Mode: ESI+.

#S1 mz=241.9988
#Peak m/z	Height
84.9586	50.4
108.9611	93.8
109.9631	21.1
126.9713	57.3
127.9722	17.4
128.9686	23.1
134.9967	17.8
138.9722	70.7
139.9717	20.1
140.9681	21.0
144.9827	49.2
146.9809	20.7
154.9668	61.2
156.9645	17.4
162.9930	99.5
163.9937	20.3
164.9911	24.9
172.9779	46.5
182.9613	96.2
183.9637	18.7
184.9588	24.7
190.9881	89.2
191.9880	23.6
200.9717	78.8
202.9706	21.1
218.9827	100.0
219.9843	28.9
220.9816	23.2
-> Reads as inorganic or metal-containing ion. Retention 0.2 min.

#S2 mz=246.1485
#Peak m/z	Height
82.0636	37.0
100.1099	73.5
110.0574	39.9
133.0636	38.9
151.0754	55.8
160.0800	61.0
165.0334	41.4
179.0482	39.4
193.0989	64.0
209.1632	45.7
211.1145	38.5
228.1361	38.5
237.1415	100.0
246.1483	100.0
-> Tentative composition C15H20NO2+. A better scan would help confirm this. Some main peaks are unassigned, so the spectrum may be mixed. Retention 1.8 min.

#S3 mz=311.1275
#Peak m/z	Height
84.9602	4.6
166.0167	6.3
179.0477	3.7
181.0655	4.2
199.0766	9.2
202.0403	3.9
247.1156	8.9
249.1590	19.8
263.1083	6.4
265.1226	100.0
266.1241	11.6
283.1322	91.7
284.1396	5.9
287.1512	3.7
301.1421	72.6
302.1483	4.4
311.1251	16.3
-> Tentative composition C19H19O4+. Retention 1.9 min.
Peak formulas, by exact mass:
  311.1251: C19H19O4+ precursor
  283.1322: C18H19O3+ loss of CO
  265.1226: C18H17O2+ loss of CH2O2
  181.0655: C13H9O+

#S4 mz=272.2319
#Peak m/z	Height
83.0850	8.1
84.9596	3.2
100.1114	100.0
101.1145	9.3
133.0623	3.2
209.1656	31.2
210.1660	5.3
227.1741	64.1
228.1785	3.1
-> Losses from the precursor: C2H7N to 227.1741. Small ions: 100.1114 C6H14N+, 83.0850 C6H11+. Retention 1.9 min.

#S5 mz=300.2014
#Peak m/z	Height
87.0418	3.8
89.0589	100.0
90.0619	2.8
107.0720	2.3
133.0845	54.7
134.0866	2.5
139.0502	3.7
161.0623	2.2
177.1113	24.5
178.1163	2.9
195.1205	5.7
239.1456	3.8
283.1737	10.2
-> [M+NH4]+ of C12H26O7, probably Hexaethylene glycol, OCCOCCOCCOCCOCCOCCO. Class: Organooxygen compounds. A better scan would help confirm this. Retention 2.5 min.
Peak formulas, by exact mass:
  283.1737: C12H27O7+ loss of NH3
  89.0589: C4H9O2+
Candidates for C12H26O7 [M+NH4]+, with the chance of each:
  Hexaethylene glycol, OCCOCCOCCOCCOCCOCCO: 0.84
  not listed: 0.16

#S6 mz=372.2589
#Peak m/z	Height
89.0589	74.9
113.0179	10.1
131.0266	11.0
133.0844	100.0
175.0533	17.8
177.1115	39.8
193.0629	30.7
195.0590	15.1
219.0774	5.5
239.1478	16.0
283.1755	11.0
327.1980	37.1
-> Ion formula C16H38NO8+; adduct and structure open. A better scan would help confirm this. Retention 2.8 min.

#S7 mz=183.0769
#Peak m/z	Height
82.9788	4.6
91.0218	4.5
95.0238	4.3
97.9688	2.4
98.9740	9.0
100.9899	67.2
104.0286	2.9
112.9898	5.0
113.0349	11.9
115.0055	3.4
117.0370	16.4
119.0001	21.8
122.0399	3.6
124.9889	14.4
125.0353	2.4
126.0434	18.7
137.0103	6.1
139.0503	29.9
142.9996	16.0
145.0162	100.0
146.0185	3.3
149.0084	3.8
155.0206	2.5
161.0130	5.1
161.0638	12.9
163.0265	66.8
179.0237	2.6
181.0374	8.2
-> Small ions: 139.0503 C6H7N2O2+, 113.0349 C4H5N2O2+. Retention 2.8 min.

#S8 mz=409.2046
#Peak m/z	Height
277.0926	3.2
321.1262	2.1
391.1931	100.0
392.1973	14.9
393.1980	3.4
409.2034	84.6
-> Losses from the precursor: H2O to 391.1931. Candidate ion formulas, none certain: C23H26FN4O2+ 0.44. Retention 2.8 min.

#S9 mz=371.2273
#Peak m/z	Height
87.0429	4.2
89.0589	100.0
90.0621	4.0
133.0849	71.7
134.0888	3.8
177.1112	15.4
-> Tentatively Octaethylene glycol, OCCOCCOCCOCCOCCOCCOCCOCCO (C16H34O9, [M+H]+). This ion alone may not settle the call. Retention 3.0 min.
Peak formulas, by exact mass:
  177.1112: C8H17O4+
  133.0849: C6H13O3+
  89.0589: C4H9O2+

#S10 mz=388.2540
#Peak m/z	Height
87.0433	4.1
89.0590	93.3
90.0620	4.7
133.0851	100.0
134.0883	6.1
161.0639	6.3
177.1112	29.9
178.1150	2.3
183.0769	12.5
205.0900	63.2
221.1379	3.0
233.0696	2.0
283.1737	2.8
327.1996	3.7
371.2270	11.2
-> [M+NH4]+ of C16H34O9, probably Octaethylene glycol, OCCOCCOCCOCCOCCOCCOCCOCCO. Class: Organooxygen compounds. Retention 3.0 min.
Peak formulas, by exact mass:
  371.2270: C16H35O9+ loss of NH3
  177.1112: C8H17O4+
  133.0851: C6H13O3+
  89.0590: C4H9O2+
  87.0433: C4H7O2+
Candidates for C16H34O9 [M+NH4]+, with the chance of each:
  Octaethylene glycol, OCCOCCOCCOCCOCCOCCOCCOCCO: 0.87
  not listed: 0.13

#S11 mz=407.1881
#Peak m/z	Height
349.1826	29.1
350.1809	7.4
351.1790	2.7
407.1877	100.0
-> Tentative composition C16H32NaO10+. Retention 3.0 min.
Peak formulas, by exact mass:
  407.1877: C16H32NaO10+ precursor
  349.1826: C14H30NaO8+ loss of C2H2O2

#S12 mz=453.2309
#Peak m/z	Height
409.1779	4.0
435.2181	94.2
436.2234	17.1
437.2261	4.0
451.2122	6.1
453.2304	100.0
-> Candidate ion formulas, none certain: C25H30FN4O3+ 0.08. Retention 3.0 min.

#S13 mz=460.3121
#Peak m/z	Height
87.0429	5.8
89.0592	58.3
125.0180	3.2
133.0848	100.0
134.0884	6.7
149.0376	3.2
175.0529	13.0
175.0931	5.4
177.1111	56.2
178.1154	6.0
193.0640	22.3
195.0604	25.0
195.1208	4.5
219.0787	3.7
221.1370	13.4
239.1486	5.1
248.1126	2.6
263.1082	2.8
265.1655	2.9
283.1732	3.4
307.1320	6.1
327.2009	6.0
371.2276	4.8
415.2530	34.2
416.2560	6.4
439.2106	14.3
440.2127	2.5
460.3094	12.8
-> Tentative composition C20H46NO10+. This spectrum alone may not be enough to confirm it. Retention 3.1 min.
Peak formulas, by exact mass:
  460.3094: C20H46NO10+ precursor
  415.2530: C18H39O10+ loss of C2H7N
  371.2276: C16H35O9+ loss of C4H11NO
  327.2009: C14H31O8+
  239.1486: C10H23O6+
  177.1111: C8H17O4+
  133.0848: C6H13O3+
  89.0592: C4H9O2+

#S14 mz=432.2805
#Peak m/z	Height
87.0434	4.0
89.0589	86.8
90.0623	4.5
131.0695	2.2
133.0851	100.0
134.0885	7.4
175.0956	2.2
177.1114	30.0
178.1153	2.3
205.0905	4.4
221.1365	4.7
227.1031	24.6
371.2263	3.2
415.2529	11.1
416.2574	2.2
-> [M+NH4]+ of C18H38O10, probably Nonaethylene glycol, OCCOCCOCCOCCOCCOCCOCCOCCOCCO. Class: Organooxygen compounds. Retention 3.1 min.
Peak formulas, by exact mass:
  415.2529: C18H39O10+ loss of NH3
  177.1114: C8H17O4+
  133.0851: C6H13O3+
  89.0589: C4H9O2+
  87.0434: C4H7O2+
Candidates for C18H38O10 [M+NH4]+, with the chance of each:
  Nonaethylene glycol, OCCOCCOCCOCCOCCOCCOCCOCCOCCO: 0.87
  not listed: 0.13

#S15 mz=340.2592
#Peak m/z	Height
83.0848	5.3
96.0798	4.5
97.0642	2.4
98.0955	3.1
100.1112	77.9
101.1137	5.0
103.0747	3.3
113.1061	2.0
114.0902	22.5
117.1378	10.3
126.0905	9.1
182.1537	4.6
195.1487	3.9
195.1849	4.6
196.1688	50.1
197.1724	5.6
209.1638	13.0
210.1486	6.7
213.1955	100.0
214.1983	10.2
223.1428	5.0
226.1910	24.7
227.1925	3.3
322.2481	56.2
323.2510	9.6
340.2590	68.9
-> Likely formula C18H33N3O3 ([M+H]+, ion C18H34N3O3+). Retention 3.1 min.
Peak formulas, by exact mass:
  340.2590: C18H34N3O3+ precursor
  322.2481: C18H32N3O2+ loss of H2O
  226.1910: C12H24N3O+
  213.1955: C12H25N2O+
  210.1486: C12H20NO2+
  209.1638: C12H21N2O+
  196.1688: C12H22NO+
  195.1849: C12H23N2+
  182.1537: C11H20NO+
  126.0905: C7H12NO+
  117.1378: C6H17N2+
  114.0902: C6H12NO+
  100.1112: C6H14N+
  96.0798: C6H10N+
  83.0848: C6H11+
Candidates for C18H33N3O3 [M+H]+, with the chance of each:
  O=C1CCCCCNC(=O)CCCCC(=O)NCCCCCCN1 (in silico): 0.17
  O=C1CCCCCNC(=O)CCCCCNC(=O)CCCCCN1: 0.12
  not listed: 0.71

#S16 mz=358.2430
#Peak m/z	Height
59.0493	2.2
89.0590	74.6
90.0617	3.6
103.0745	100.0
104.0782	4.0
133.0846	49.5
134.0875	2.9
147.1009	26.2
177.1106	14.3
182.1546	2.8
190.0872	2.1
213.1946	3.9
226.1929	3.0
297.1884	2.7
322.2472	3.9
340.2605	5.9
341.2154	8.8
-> [M+NH4]+ of C15H32O8, probably COCCOCCOCCOCCOCCOCCOCCO. Class: Organooxygen compounds. Retention 3.1 min.
Peak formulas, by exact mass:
  341.2154: C15H33O8+ loss of NH3
  147.1009: C7H15O3+
  103.0745: C5H11O2+
  89.0590: C4H9O2+
Candidates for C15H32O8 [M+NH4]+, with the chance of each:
  COCCOCCOCCOCCOCCOCCOCCO: 0.75
  not listed: 0.25

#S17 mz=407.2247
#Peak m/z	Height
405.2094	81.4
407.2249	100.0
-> Tentative composition C17H36NaO9+. This ion alone may not settle the call. Retention 3.2 min.

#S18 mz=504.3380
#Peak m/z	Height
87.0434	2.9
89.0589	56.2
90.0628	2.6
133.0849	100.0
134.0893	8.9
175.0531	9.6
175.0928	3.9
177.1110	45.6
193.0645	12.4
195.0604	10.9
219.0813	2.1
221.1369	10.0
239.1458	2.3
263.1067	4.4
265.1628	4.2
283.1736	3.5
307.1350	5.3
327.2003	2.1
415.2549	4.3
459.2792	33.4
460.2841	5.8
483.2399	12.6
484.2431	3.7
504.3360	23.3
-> Likely formula C22H46O11 ([M+NH4]+, ion C22H50NO11+). Class: Organooxygen compounds. A better scan would help confirm this. Retention 3.2 min.
Peak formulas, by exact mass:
  504.3360: C22H50NO11+ precursor
  459.2792: C20H43O11+ loss of C2H7N
  193.0645: C14H9O+
  177.1110: C8H17O4+
  133.0849: C6H13O3+
  89.0589: C4H9O2+
Candidates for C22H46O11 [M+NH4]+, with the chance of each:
  CCOCCOCCOCCOCCOCCOCCOCCOCCOCCOCCO: 0.30
  not listed: 0.70

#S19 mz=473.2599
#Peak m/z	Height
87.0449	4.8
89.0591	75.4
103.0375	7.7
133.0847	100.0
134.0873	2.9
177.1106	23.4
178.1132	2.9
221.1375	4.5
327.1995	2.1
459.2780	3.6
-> Tentative composition C20H41O12+. This ion alone may not settle the call. Retention 3.3 min.

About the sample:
Source given for the study: Marine Sediment
Instrument: impact
Method: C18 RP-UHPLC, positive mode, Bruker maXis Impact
Material: marine reef sediment
Extract: 50% methanol
Dataset: SEED Sediment Samples Dec 2018
